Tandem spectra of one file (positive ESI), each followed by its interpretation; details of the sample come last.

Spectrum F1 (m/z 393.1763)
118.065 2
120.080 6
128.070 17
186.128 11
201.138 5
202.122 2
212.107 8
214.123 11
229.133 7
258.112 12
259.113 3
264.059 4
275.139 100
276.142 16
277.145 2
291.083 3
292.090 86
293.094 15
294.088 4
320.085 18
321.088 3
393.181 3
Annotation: Formula candidates: C18H25N4O6+ (92% of fragment height). RT 7.6 min.

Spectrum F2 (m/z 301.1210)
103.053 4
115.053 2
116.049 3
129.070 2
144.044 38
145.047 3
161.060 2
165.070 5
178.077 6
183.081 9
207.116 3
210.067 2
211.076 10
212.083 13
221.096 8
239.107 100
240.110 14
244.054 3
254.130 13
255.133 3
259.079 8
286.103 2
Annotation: Likely calcium adduct ion: CaC12H23NO5+. Confidence 0.69. RT 7.6 min.

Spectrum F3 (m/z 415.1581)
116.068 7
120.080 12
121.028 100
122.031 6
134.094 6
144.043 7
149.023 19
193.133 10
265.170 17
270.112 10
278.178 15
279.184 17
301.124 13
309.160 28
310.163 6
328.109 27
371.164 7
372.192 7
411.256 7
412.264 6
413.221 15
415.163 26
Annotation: Formula candidates: C20H23N4O6+ (81% of fragment height). Low-mass fragments fit 116.068 C5H10NO2+. RT 7.6 min.

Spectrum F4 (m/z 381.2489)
120.081 1
157.065 3 C11H9O+
192.102 4 C11H14NO2+
194.117 1 C11H16NO2+
205.097 1 C11H13N2O2+
238.108 7
251.154 1 C17H19N2+
265.170 1 C18H21N2+
267.185 1 C18H23N2+
272.126 1
277.172 2
279.184 2 C19H23N2+
293.201 17 C20H25N2+ (C4H8O2 lost)
294.205 3
295.146 3
296.150 1
309.161 3 C19H21N2O2+ (C5H12 lost)
321.230 2 C22H29N2+ (C2H4O2 lost)
323.176 13 C20H23N2O2+ (C4H10 lost)
324.179 3
339.208 1 C21H27N2O2+ (C3H6 lost)
381.254 100 C24H33N2O2+ (precursor)
Annotation: Best ion formula, uncertain: C24H33N2O2+. Confidence 0.65. RT 7.7 min.

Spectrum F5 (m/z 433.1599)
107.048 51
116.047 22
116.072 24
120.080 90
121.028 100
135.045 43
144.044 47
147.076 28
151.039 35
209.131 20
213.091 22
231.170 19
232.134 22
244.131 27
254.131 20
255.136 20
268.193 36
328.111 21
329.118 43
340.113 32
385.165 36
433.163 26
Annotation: No annotation. RT 7.7 min.

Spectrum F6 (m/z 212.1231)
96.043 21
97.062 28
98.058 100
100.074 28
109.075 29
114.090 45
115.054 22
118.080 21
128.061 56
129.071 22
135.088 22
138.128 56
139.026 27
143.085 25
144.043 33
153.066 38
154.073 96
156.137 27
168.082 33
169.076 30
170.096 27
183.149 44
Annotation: Low-mass fragments fit 138.128 C9H16N+. RT 7.7 min.

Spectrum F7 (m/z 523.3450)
116.070 69 C5H10NO2+
120.080 63
144.050 16
146.062 11
170.154 13 C10H20NO+
178.084 20
183.149 100 C10H19N2O+
184.148 11
198.150 13 C11H20NO2+
211.144 75
227.120 11 C7H19N2O6+
229.153 12
252.159 16 C14H22NO3+
253.164 12
272.124 24
295.202 24 C16H27N2O3+
309.180 22
310.181 17
326.207 55
327.212 14
360.143 25
385.166 15
Annotation: Best ion formula, uncertain: C25H48N4NaO6+. Another ion of the same compound would help confirm this. Confidence 0.65. RT 7.7 min.

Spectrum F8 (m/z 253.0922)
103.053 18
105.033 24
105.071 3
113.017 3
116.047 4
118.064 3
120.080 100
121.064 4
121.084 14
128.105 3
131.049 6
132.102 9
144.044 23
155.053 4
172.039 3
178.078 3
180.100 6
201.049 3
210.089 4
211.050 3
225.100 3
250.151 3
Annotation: Formula candidates: C10H13N4O4+ (76% of fragment height). If right, neutral C10H12N4O4, [M+H]+. Under C10H13N4O4+: peaks explained: 144.044 C9H6NO+, 105.033 C7H5O+, 103.053 C8H7+. RT 7.7 min.

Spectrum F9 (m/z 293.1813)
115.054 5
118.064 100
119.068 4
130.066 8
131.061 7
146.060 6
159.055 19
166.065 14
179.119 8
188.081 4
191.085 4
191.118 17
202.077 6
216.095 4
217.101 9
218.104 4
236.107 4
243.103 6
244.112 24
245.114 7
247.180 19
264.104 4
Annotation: Formula candidates: C16H25N2O3+ (61% of fragment height). RT 7.7 min.

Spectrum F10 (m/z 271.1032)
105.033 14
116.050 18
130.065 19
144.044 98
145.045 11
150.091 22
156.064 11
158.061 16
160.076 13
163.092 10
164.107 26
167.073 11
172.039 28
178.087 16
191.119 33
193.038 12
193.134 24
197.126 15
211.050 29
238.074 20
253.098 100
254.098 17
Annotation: Formula candidates: C15H15N2O3+ (87% of fragment height). RT 7.8 min.

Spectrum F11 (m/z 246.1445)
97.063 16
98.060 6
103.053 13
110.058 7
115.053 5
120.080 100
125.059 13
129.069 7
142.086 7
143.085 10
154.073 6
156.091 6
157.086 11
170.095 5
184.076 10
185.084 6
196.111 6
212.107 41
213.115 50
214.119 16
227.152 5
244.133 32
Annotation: Formula candidates: C15H20NO2+ (94% of fragment height). RT 7.8 min.

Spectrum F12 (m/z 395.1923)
103.056 4
120.080 86
121.083 6
130.086 99 C6H12NO2+
131.088 7
172.078 4
180.102 8 C10H14NO2+
188.145 8
203.154 9 C13H19N2+
204.140 9 C13H18NO+
214.121 6 C14H16NO+
216.138 4 C14H18NO+
231.151 11
232.134 4 C14H18NO2+
238.123 4 C16H16NO+
260.128 8 C15H18NO3+
277.155 100
278.157 14
320.125 55 C20H18NO3+ (C3H9NO lost)
321.129 10
352.165 4
391.212 4
Annotation: Best ion formula, uncertain: C23H27N2O4+. Confidence 0.51. RT 7.9 min.

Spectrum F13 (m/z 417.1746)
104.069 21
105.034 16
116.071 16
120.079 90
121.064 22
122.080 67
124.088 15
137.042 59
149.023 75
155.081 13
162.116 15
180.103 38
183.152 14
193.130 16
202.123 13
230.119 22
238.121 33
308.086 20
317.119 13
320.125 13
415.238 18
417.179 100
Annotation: Formula candidates: C20H25N4O6+ (89% of fragment height). Low-mass fragments fit 122.080 C4H12NO3+, 116.071 C5H10NO2+, 104.069 C4H10NO2+. RT 8.0 min.

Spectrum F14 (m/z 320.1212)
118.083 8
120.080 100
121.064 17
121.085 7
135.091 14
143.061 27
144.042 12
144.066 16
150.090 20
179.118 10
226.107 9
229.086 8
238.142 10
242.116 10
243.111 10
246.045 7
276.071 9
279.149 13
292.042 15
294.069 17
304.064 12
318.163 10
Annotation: Formula candidates: C15H18N3O5+ (69% of fragment height). RT 8.0 min.

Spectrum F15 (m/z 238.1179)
103.053 27
115.054 6 C9H7+
116.051 6 C8H6N+
120.080 100
121.081 6
125.003 6
131.048 7
134.956 9
139.032 8
140.057 6
146.098 6
149.108 7
162.973 11
176.996 6
182.063 8
191.087 8
200.007 8
205.081 8
206.085 7
220.165 6
226.161 6
235.216 14
Annotation: Best ion formula, uncertain: C14H17NNaO+. Another ion of the same compound would help confirm this. Confidence 0.60. RT 8.0 min.

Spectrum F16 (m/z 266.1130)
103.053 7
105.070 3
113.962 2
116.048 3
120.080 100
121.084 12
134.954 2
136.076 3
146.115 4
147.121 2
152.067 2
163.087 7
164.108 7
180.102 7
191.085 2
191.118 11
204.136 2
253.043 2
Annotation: Formula candidates: C12H16N3O4+ (81% of fragment height). RT 8.0 min.

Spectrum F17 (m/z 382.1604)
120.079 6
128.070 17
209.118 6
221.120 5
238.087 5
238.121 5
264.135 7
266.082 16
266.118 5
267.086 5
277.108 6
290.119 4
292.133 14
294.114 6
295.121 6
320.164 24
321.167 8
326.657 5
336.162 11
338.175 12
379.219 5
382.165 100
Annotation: Formula candidates: C22H24NO5+ (86% of fragment height). RT 8.1 min.

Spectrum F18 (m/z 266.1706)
95.048 9 C6H7O+
95.085 5 C7H11+
103.054 10 C8H7+
105.044 15
120.080 100
121.065 6 C8H9O+
121.083 7
146.117 44 C7H16NO2+
147.119 7
154.033 8
163.086 4
176.108 4
178.078 3
180.103 6 C10H14NO2+ (C5H10O lost)
191.083 5
191.118 9
192.091 5
193.136 5
206.155 6
220.170 4 C14H22NO+ (CH2O2 lost)
224.122 4
224.139 4
Annotation: Best ion formula, uncertain: C15H24NO3+. This scan alone may not settle the call. Confidence 0.73. RT 8.1 min.

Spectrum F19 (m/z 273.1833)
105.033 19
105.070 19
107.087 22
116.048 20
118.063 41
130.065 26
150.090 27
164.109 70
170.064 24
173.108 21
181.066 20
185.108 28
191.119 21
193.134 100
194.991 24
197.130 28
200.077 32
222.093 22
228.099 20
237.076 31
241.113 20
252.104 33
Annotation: Best ion formula, uncertain: C18H25O2+. Another ion of the same compound would help confirm this. Some main peaks are unassigned, so the spectrum may be mixed. RT 8.2 min.

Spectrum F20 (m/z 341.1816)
110.059 3
120.081 5
134.956 7
164.107 3
180.102 5 C10H14NO2+
212.164 4
213.166 3
227.116 12 C14H15N2O+
228.101 12 C14H14NO2+
251.118 6 C16H15N2O+ (C4H10O2 lost)
252.125 13
253.134 13 C16H17N2O+ (C4H8O2 lost)
254.136 5
260.129 10 C15H18NO3+ (C5H7N lost)
292.090 13
293.094 6
295.181 100 C19H23N2O+ (CH2O2 lost)
295.216 3
296.183 16
298.143 6 C18H20NO3+ (C2H5N lost)
300.159 3
341.187 40 C20H25N2O3+ (precursor)
Annotation: Best ion formula, uncertain: C20H25N2O3+. Confidence 0.51. RT 8.2 min.

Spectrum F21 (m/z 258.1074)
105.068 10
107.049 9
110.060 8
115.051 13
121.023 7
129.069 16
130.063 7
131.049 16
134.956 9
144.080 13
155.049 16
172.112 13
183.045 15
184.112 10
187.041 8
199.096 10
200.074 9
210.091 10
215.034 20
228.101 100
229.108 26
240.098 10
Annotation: Formula candidates: C10H21KNO4+ (60% of fragment height). Mass differences fit H2O to 240.098. RT 8.2 min.

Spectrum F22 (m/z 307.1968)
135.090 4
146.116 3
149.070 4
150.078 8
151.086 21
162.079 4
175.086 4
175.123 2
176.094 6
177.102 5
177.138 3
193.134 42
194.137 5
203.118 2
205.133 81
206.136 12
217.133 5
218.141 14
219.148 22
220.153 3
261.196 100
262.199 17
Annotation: Formula candidates: C17H27N2O3+ (84% of fragment height). RT 8.4 min.

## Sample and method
Species: Photorhabdus or Xenorhabdus
MS platform: impact
Preparation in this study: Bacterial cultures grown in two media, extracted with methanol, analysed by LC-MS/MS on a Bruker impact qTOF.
Method: Bruker impact qTOF LC-MS/MS
Material: bacterial culture extract
Extract: methanol
Dataset: PhotoXeno Thai screen
